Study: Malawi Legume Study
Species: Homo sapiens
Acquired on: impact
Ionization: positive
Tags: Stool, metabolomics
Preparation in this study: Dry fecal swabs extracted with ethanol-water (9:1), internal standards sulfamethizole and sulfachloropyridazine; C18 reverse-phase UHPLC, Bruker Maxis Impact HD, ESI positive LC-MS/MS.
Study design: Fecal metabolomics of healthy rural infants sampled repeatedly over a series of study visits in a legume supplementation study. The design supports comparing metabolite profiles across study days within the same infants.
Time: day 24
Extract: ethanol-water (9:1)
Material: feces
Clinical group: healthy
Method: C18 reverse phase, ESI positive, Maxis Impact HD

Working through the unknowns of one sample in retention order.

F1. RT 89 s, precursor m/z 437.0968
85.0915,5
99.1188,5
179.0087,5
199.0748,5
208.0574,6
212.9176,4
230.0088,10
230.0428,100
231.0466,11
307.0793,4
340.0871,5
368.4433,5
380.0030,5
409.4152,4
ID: Composition C20H18N2NaO8+; not identified further. A better scan would help confirm this. (p = 0.91).
Peak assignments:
- m/z 230.0428 C10H9NNaO4+
- m/z 208.0574 C8H11NNaO4+
- m/z 199.0748 C13H11O2+

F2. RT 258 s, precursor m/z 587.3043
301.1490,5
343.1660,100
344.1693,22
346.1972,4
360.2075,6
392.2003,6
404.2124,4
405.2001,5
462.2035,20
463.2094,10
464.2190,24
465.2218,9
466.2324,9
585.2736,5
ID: Ion formula probably C27H48NaO12+. This ion alone may not settle the call. Some main peaks are unassigned, so the spectrum may be mixed.

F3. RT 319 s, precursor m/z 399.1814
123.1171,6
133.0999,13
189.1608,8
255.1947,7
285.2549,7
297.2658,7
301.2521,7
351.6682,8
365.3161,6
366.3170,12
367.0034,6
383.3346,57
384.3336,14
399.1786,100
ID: Low-mass fragments fit 123.1171 C9H15+. No confident formula. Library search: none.

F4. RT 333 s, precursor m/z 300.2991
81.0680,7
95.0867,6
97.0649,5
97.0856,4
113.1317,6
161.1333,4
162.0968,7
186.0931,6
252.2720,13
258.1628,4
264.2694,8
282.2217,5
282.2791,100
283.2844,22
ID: Low-mass fragments fit 113.1317 C8H17+, 95.0867 C7H11+. No confident formula. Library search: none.

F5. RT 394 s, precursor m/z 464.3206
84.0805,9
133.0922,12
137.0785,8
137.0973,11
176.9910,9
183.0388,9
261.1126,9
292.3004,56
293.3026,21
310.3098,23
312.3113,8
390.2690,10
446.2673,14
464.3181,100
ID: Low-mass fragments fit 137.0973 C9H13O+, 84.0805 C5H10N+. No confident formula. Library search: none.

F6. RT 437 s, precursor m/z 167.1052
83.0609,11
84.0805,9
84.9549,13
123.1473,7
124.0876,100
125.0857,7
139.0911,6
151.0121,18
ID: No confident formula. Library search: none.

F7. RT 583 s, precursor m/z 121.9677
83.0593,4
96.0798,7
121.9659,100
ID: Likely inorganic or metal-containing ion. A better scan would help confirm this. (p = 0.55)
